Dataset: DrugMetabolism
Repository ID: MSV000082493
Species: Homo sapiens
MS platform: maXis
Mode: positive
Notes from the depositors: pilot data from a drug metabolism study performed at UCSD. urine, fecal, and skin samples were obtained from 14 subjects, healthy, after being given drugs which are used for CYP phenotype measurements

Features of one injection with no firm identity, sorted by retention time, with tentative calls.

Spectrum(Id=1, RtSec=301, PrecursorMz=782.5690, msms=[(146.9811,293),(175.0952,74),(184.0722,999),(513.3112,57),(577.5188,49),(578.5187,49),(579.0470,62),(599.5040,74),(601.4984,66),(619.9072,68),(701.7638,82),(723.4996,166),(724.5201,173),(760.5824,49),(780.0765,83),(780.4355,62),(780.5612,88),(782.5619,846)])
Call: A weak lead: PC 36:4, C44H80NO8P, [M+H]+.

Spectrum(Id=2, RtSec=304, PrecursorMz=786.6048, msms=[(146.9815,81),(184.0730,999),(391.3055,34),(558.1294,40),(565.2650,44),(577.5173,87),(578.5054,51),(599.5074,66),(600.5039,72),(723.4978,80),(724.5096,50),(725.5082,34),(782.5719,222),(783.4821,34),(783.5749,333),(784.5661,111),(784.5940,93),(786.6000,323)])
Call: The ion is C44H85NO8P+. Class: Glycerophospholipids. A better scan would help confirm this.

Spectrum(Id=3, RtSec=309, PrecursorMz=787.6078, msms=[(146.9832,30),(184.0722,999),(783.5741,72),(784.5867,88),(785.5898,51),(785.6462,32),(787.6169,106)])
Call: Tentative composition C44H85NO8P+. The selected precursor is its M+1 isotope peak.

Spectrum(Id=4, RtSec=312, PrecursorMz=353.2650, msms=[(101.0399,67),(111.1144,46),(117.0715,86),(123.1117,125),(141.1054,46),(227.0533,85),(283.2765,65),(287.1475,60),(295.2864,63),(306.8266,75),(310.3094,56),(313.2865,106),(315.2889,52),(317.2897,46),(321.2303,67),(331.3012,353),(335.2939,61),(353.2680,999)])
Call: The ion is C19H38NaO4+. Another ion of the same compound would help confirm this.

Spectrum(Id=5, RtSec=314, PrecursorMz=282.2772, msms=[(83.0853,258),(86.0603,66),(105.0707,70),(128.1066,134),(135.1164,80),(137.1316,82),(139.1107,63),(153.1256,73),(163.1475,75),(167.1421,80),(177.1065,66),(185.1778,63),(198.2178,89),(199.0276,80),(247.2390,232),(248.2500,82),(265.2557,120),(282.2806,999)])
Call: Fragment formulas: 247.2390 C18H31+, 167.1421 C11H19O+, 137.1316 C10H17+, 135.1164 C10H15+, 128.1066 C7H14NO+, 83.0853 C6H11+. A weak lead: FA 18:1 amide, C18H35NO, [M+H]+.

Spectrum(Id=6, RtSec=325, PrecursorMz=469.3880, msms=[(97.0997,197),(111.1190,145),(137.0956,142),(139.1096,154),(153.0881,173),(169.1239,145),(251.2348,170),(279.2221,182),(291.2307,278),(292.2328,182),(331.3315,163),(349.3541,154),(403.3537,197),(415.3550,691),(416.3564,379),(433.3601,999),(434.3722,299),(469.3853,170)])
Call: Tentative composition C28H53O5+. A better scan would help confirm this.

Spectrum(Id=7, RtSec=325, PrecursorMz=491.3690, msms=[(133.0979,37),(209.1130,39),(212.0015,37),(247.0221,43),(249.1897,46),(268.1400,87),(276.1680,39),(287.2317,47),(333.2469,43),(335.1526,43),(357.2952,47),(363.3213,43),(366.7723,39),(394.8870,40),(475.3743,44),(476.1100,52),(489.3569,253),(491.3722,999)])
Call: Tentative composition C30H51O5+. A better scan would help confirm this.

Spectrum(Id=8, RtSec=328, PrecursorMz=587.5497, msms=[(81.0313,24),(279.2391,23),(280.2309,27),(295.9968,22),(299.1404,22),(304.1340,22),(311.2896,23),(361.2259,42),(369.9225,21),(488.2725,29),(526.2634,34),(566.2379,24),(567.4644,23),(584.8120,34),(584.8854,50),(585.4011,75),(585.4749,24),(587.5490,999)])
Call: The ion is C36H72N2NaO2+. Another ion of the same compound would help confirm this.

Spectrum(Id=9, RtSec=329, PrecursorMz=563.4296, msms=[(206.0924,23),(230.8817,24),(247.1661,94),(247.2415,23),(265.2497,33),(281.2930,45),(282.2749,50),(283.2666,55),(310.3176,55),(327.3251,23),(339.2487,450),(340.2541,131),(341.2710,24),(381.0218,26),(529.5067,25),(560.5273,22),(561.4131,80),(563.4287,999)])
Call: C32H60NaO6+; most likely C32H60O6 as [M+Na]+. No structure assigned. A better scan would help confirm this.

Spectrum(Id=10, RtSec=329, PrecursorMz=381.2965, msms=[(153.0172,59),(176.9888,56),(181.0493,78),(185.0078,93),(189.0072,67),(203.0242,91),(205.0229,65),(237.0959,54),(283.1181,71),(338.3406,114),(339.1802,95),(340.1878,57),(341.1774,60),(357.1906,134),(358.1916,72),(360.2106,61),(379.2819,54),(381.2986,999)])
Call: Tentative composition C21H42NaO4+. Another ion of the same compound would help confirm this.

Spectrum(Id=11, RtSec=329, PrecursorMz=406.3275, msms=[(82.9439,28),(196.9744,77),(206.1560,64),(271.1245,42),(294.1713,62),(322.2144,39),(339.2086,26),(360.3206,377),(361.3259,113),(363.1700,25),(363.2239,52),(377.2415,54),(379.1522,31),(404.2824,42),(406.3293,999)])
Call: Tentative composition C25H44NO3+. A better scan would help confirm this.

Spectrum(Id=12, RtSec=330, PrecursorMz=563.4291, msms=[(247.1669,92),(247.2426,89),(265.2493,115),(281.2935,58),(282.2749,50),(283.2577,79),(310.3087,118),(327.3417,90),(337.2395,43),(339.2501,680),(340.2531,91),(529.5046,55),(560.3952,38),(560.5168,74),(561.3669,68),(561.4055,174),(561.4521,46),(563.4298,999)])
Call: C32H60NaO6+; most likely C32H60O6 as [M+Na]+. No structure assigned. A better scan would help confirm this.

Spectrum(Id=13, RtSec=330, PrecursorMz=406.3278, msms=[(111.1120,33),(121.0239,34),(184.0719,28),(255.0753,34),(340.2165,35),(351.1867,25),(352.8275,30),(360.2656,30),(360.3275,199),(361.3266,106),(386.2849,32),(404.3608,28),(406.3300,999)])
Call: Tentative composition C25H44NO3+. A better scan would help confirm this.

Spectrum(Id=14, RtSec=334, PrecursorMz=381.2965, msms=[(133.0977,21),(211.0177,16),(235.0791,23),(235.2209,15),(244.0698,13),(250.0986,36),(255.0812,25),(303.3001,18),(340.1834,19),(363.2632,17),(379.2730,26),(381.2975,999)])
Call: The ion is C21H42NaO4+. Another ion of the same compound would help confirm this.

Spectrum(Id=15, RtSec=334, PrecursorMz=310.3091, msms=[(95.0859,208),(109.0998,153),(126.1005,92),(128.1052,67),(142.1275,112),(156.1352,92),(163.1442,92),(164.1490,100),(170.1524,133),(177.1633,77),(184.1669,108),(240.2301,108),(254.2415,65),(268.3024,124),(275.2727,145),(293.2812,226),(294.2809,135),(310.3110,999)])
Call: C20H40NO+; most likely C20H39NO as [M+H]+. No structure assigned.

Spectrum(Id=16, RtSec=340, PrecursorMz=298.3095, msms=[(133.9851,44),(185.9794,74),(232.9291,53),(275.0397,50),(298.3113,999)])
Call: Tentative composition C19H40NO+.

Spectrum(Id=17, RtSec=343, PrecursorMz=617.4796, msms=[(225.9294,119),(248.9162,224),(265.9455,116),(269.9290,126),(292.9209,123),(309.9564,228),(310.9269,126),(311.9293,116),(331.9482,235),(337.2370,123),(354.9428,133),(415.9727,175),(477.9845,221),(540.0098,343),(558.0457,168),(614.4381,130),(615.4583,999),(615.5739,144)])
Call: Tentative composition C36H66NaO6+. A better scan would help confirm this. Some main peaks are unassigned, so the spectrum may be mixed.

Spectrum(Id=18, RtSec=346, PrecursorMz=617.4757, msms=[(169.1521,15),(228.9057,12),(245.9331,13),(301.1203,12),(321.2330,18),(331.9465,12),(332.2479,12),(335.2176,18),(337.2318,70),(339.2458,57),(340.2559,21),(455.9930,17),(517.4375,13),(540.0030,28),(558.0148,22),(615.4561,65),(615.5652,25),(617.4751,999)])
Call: Tentative composition C36H66NaO6+. A better scan would help confirm this.

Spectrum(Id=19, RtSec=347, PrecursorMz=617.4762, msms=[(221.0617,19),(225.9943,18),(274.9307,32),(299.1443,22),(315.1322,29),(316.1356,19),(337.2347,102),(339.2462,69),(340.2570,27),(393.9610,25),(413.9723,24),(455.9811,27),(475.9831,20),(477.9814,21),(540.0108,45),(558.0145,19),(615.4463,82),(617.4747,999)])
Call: Tentative composition C36H66NaO6+. A better scan would help confirm this.

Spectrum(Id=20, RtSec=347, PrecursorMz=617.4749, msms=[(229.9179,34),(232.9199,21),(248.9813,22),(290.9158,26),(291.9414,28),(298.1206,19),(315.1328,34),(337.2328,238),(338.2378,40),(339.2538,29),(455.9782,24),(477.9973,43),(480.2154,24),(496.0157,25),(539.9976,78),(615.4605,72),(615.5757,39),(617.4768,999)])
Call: Tentative composition C36H66NaO6+. A better scan would help confirm this.

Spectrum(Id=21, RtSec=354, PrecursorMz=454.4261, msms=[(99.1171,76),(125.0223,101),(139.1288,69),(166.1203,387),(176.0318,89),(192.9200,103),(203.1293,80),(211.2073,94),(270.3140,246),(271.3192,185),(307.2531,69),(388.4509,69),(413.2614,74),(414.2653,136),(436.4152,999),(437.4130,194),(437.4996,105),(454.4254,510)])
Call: Tentative composition C28H56NO3+.

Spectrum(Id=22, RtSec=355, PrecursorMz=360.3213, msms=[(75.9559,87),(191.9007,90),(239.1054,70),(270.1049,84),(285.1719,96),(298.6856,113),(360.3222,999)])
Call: The ion is C22H43NNaO+. Another ion of the same compound would help confirm this.

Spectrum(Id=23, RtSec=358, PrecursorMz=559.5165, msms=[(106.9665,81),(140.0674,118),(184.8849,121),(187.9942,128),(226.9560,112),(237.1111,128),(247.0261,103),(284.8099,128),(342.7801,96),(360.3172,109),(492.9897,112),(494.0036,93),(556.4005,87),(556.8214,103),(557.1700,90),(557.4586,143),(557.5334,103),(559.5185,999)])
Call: Tentative composition C34H68N2NaO2+. Another ion of the same compound would help confirm this.

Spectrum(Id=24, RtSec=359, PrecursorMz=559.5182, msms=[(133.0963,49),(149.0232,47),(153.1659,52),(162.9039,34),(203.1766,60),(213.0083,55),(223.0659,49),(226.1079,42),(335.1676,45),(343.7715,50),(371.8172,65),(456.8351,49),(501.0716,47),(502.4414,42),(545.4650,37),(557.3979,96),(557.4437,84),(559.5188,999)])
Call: Tentative composition C34H68N2NaO2+. Another ion of the same compound would help confirm this.

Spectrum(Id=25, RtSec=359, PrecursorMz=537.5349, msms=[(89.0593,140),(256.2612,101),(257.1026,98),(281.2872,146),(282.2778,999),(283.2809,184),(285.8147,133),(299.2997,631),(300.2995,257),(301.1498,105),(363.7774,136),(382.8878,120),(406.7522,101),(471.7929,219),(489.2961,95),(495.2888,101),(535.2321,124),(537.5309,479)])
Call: Tentative composition C34H69N2O2+.
